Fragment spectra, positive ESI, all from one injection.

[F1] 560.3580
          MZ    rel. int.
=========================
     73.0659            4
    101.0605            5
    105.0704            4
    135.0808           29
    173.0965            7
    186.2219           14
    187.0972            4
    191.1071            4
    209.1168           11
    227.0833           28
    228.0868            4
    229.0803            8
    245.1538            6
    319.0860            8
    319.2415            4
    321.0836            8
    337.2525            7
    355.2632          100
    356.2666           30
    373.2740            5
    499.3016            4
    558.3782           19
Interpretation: Tentative composition C32H50NO7+. Confidence 0.51. Observed at 12.0 min.
Peak assignments: 373.2740: C24H37O3+; 355.2632: C24H35O2+; 337.2525: C24H33O+; 319.2415: C24H31+; 245.1538: C16H21O2+; 209.1168: C12H17O3+; 186.2219: C12H28N+; 173.0965: C12H13O+; 101.0605: C5H9O2+; 73.0659: C4H9O+

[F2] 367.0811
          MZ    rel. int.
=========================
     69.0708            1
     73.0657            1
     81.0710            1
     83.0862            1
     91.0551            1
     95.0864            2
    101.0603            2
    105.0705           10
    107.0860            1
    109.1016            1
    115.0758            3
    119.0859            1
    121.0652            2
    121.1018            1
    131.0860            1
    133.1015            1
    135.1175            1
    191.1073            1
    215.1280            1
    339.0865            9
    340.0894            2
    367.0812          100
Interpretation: Tentative formulas, best first: C20H15O7+ 0.87. Assuming C20H15O7+: fragments: 339.0865 C19H15O6+, 105.0705 C8H9+, 91.0551 C7H7+. Losses from the precursor: CO to 339.0865. Observed at 12.1 min.

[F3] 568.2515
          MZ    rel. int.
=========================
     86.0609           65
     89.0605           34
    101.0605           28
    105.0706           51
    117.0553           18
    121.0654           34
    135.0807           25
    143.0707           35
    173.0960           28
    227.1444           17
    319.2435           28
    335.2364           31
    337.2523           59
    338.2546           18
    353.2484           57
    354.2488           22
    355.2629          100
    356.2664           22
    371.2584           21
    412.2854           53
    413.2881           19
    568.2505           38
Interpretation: Tentative formulas, best first: C29H39NNaO9+ 0.12. Small ions: 117.0553 C5H9O3+, 105.0706 C8H9+, 101.0605 C5H9O2+, 89.0605 C4H9O2+, 86.0609 C4H8NO+. Observed at 12.1 min.

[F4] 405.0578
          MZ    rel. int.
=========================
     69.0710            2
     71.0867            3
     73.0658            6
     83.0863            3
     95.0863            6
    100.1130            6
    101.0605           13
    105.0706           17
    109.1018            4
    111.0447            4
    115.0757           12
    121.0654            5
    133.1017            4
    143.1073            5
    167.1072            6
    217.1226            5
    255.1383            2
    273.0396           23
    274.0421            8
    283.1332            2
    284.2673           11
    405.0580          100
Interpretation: Ion C20H14NaO8+, likely [M+Na]+ of C20H14O8; structure open. Observed at 12.1 min.

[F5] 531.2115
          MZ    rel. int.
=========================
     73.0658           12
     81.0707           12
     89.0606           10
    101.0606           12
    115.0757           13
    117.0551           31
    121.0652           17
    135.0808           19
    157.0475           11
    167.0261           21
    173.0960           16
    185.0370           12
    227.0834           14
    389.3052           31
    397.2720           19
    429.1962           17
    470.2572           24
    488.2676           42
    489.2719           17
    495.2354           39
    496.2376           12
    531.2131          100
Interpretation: Ion C27H37ClNaO7+, likely [M+Na]+ of C27H37ClO7; structure open. Another ion of the same compound would help confirm this. Confidence 0.76. Observed at 12.1 min.
Peak assignments: 531.2131: precursor; 495.2354: C27H36NaO7+; 173.0960: C12H13O+; 167.0261: C9H8ClO+; 157.0475: C5H10NaO4+; 117.0551: C5H9O3+; 115.0757: C6H11O2+; 101.0606: C5H9O2+; 81.0707: C6H9+; 73.0658: C4H9O+

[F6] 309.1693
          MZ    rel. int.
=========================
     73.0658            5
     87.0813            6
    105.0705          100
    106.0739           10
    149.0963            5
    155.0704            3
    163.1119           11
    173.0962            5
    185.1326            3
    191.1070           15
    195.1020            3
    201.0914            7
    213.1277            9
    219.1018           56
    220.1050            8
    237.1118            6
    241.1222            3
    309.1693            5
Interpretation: Ion C17H25O5+, likely [M+H]+ of C17H24O5; structure open. Confidence 0.78. Observed at 12.0 min.
Peak assignments: 309.1693: precursor; 237.1118: C13H17O4+; 219.1018: C13H15O3+; 213.1277: C15H17O+; 191.1070: C12H15O2+; 173.0962: C12H13O+; 163.1119: C11H15O+; 149.0963: C10H13O+; 105.0705: C8H9+; 87.0813: C5H11O+; 73.0658: C4H9O+

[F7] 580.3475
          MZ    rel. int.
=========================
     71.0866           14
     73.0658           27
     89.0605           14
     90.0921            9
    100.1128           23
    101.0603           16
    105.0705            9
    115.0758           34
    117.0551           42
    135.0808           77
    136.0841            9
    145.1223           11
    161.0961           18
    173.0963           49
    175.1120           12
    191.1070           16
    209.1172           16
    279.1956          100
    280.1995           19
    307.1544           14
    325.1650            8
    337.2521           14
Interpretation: Tentative formulas, best first: C31H50NO9+ 0.78. Assuming C31H50NO9+: peaks explained: 337.2521 C24H33O+, 325.1650 C17H25O6+, 307.1544 C17H23O5+, 279.1956 C17H27O3+, 209.1172 C12H17O3+, 191.1070 C12H15O2+, 175.1120 C12H15O+, 173.0963 C12H13O+, 161.0961 C11H13O+, 145.1223 C8H17O2+, 117.0551 C5H9O3+, 115.0758 C6H11O2+, 105.0705 C8H9+, 101.0603 C5H9O2+, 73.0658 C4H9O+, 71.0866 C5H11+. Observed at 12.1 min.

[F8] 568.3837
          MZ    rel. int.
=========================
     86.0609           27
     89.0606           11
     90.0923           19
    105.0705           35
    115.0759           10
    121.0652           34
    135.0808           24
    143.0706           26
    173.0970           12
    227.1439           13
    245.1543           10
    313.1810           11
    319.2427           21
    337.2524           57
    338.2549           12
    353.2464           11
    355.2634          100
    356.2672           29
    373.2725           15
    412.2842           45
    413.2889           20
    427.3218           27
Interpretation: Tentative composition C31H54NO8+. Likely class: Steroids and steroid derivatives. Confidence 0.80. Observed at 12.1 min.
Peak assignments: 427.3218: C28H43O3+; 412.2842: C23H40O6+•; 245.1543: C16H21O2+; 227.1439: C16H19O+; 173.0970: C12H13O+; 143.0706: C7H11O3+; 115.0759: C6H11O2+; 105.0705: C8H9+

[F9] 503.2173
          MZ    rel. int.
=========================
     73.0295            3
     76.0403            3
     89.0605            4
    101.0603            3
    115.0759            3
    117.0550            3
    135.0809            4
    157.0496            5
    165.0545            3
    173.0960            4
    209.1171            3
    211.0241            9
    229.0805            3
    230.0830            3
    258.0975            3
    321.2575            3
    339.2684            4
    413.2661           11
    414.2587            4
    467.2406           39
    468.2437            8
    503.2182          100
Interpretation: [M+Na]+ of C26H37ClO6; a weak lead is COCCCCOCC(O)COc1ccc(C(C)(C)c2ccc(OCC(O)CCl)cc2)cc1 or something close to it. Likely class: Benzene and substituted derivatives. Another ion of the same compound would help confirm this. Confidence 0.51. Observed at 12.1 min.
Peak assignments: 503.2182: precursor; 467.2406: C26H36NaO6+; 211.0241: C9H7O6+; 209.1171: C12H17O3+; 173.0960: C12H13O+; 165.0545: C9H9O3+; 157.0496: C7H9O4+; 117.0550: C5H9O3+; 115.0759: C6H11O2+; 101.0603: C5H9O2+; 73.0295: C3H5O2+

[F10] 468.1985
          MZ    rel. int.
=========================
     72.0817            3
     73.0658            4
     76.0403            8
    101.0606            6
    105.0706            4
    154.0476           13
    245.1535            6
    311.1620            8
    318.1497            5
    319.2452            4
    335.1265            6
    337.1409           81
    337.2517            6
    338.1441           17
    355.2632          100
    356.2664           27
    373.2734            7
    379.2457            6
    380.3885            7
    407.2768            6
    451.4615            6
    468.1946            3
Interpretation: Tentative composition C24H31NNaO7+. A better scan would help confirm this. Some main peaks are unassigned, so the spectrum may be mixed. Observed at 12.0 min.

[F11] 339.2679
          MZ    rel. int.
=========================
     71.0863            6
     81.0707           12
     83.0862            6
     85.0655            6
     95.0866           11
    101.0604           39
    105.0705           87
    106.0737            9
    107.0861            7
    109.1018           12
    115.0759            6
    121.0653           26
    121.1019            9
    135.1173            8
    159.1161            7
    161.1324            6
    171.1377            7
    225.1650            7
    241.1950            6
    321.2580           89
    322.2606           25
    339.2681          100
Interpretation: Ion C24H35O+, likely [M+H]+ of C24H34O; structure open. Confidence 0.76. Observed at 12.1 min.
Peak assignments: 339.2681: precursor; 321.2580: C24H33+; 241.1950: C18H25+; 225.1650: C17H21+; 161.1324: C12H17+; 135.1173: C10H15+; 121.1019: C9H13+; 109.1018: C8H13+; 107.0861: C8H11+; 105.0705: C8H9+; 95.0866: C7H11+; 85.0655: C5H9O+; 83.0862: C6H11+; 81.0707: C6H9+; 71.0863: C5H11+

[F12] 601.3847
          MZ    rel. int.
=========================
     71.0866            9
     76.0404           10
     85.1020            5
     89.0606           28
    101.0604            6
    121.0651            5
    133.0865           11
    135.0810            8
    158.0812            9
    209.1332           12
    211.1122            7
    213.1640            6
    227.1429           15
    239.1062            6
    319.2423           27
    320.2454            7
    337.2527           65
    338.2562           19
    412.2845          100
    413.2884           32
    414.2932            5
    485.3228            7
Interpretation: Small ions: 133.0865 C6H13O3+, 101.0604 C5H9O2+, 89.0606 C4H9O2+, 85.1020 C6H13+, 76.0404 C2H6NO2+, 71.0866 C5H11+. Observed at 12.0 min.

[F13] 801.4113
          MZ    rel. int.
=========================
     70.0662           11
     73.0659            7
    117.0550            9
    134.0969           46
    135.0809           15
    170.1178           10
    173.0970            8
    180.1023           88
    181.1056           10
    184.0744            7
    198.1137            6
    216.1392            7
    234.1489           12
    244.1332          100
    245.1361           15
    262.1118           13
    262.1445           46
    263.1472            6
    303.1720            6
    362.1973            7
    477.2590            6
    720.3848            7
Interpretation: Small ions: 134.0969 C9H12N+, 117.0550 C5H9O3+, 73.0659 C4H9O+, 70.0662 C4H8N+. Observed at 12.1 min.

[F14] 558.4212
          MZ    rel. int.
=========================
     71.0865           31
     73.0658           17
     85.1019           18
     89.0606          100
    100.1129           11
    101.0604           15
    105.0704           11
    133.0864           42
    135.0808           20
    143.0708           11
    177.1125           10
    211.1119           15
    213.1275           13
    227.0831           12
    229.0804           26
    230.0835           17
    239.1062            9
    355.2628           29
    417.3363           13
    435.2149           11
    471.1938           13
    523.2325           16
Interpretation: Tentative composition C27H60NO10+. Likely class: Organooxygen compounds. Confidence 0.82. Observed at 12.1 min.
Peak assignments: 213.1275: C15H17O+; 211.1119: C15H15O+; 177.1125: C8H17O4+; 143.0708: C7H11O3+; 133.0864: C6H13O3+; 105.0704: C8H9+; 101.0604: C5H9O2+; 89.0606: C4H9O2+; 85.1019: C6H13+; 73.0658: C4H9O+; 71.0865: C5H11+

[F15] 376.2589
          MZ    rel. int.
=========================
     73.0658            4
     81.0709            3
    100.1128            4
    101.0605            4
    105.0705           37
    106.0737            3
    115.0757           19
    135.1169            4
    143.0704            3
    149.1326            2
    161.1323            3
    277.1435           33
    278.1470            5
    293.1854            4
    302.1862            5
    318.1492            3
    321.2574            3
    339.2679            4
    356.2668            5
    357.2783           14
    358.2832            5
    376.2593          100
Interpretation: Ion C21H34N3O3+, likely [M+H]+ of C21H33N3O3; structure open. Confidence 0.71. Observed at 12.1 min.
Candidates for C21H33N3O3 [M+H]+, with the chance of each: CC(C)(C)C(=O)Nc1cc(NC(=O)C(C)(C)C)cc(NC(=O)C(C)(C)C)c1, p=27%; none of these, p=73%
Peak assignments: 376.2593: precursor; 302.1862: C17H24N3O2+; 293.1854: C16H25N2O3+; 277.1435: C14H19N3O3+•; 161.1323: C12H17+; 149.1326: C11H17+; 143.0704: C7H11O3+; 135.1169: C10H15+; 115.0757: C6H11O2+; 105.0705: C8H9+; 101.0605: C5H9O2+; 100.1128: C6H14N+; 81.0709: C6H9+; 73.0658: C4H9O+

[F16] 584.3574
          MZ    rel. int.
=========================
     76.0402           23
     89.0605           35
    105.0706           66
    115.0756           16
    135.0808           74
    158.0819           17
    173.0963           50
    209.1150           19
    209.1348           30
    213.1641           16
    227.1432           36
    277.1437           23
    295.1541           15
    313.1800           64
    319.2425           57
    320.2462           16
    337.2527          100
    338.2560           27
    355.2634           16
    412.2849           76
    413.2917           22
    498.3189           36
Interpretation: Small ions: 158.0819 C7H12NO3+, 105.0706 C8H9+, 89.0605 C4H9O2+, 76.0402 C2H6NO2+. Observed at 12.1 min.

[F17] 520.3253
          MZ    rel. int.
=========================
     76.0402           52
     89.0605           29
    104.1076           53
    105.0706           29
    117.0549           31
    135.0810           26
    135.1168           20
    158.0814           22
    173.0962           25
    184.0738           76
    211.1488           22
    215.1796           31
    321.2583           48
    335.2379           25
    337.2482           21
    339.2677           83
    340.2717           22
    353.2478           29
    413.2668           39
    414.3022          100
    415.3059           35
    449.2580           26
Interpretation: Small ions: 135.1168 C10H15+, 117.0549 C5H9O3+, 105.0706 C8H9+, 104.1076 C5H14NO+, 89.0605 C4H9O2+, 76.0402 C2H6NO2+. Observed at 12.0 min.

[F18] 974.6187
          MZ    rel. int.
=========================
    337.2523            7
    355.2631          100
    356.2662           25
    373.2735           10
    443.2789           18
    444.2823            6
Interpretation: Tentative composition C54H88NO14+. Another ion of the same compound would help confirm this. Confidence 0.74. Observed at 12.0 min.
Peak assignments: 443.2789: C27H39O5+; 373.2735: C24H37O3+; 355.2631: C24H35O2+; 337.2523: C24H33O+

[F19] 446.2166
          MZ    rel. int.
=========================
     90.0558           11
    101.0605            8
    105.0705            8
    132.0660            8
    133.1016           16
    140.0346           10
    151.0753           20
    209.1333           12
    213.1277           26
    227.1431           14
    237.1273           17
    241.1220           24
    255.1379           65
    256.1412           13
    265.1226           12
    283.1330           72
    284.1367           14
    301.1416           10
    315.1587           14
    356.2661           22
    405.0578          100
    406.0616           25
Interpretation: Ion C24H32NO7+, likely [M+H]+ of C24H31NO7; structure open. Confidence 0.82. Observed at 12.0 min.
Peak assignments: 315.1587: C19H23O4+; 283.1330: C18H19O3+; 265.1226: C18H17O2+; 255.1379: C17H19O2+; 241.1220: C16H17O2+; 237.1273: C17H17O+; 227.1431: C16H19O+; 213.1277: C15H17O+; 209.1333: C16H17+; 151.0753: C9H11O2+; 140.0346: C6H6NO3+; 133.1016: C10H13+; 132.0660: C5H10NO3+; 105.0705: C8H9+; 101.0605: C5H9O2+; 90.0558: C3H8NO2+

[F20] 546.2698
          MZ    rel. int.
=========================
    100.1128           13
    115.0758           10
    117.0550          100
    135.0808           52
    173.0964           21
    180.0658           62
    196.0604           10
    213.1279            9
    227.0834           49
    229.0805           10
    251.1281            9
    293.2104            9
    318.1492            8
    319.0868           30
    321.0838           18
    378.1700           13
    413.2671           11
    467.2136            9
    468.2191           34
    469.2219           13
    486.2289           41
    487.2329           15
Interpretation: Tentative composition C29H40NO9+. Confidence 0.59. Observed at 12.1 min.
Peak assignments: 486.2289: C27H34O8+•; 378.1700: C20H26O7+•; 321.0838: C15H15NO7+•; 251.1281: C14H19O4+; 213.1279: C15H17O+; 196.0604: C9H10NO4+; 180.0658: C9H10NO3+; 173.0964: C12H13O+; 117.0550: C5H9O3+; 115.0758: C6H11O2+; 100.1128: C6H14N+

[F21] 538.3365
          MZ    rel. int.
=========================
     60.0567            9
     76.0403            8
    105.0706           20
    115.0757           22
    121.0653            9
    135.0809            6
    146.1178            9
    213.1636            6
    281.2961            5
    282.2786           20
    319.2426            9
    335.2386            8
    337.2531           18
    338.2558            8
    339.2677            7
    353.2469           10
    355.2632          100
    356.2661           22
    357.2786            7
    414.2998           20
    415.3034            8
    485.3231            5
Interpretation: Tentative composition C29H48NO8+. Confidence 0.61. Observed at 12.1 min.
Peak assignments: 414.2998: C26H40NO3+; 357.2786: C24H37O2+; 355.2632: C24H35O2+; 339.2677: C24H35O+; 282.2786: C18H36NO+; 213.1636: C16H21+; 146.1178: C7H16NO2+; 115.0757: C6H11O2+; 105.0706: C8H9+; 76.0403: C2H6NO2+

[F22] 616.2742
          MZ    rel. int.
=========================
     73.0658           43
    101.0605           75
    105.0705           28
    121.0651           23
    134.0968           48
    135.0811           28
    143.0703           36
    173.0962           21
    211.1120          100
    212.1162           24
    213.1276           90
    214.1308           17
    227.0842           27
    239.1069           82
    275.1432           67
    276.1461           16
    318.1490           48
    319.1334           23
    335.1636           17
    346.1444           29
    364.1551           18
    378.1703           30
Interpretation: Ion C32H42NO11+, likely [M+H]+ of C32H41NO11; structure open. Confidence 0.83. Observed at 12.1 min.
Peak assignments: 378.1703: C23H24NO4+; 364.1551: C22H22NO4+; 346.1444: C22H20NO3+; 335.1636: C22H23O3+; 319.1334: C21H19O3+; 318.1490: C21H20NO2+; 275.1432: C20H19O+; 239.1069: C16H15O2+; 213.1276: C15H17O+; 211.1120: C15H15O+; 173.0962: C12H13O+; 143.0703: C7H11O3+; 134.0968: C9H12N+; 105.0705: C8H9+; 101.0605: C5H9O2+; 73.0658: C4H9O+

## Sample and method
Sample origin: Fusarium fujikuroi
Instrument: Q Exactive
Material: culture extract
Medium: low-nitrogen ICI medium (6 mM NH4NO3)
Treatment: conditioned medium of R. solanacearum GMI1000 (ralsolamycin producer)
Dataset: Fusarium
Accession: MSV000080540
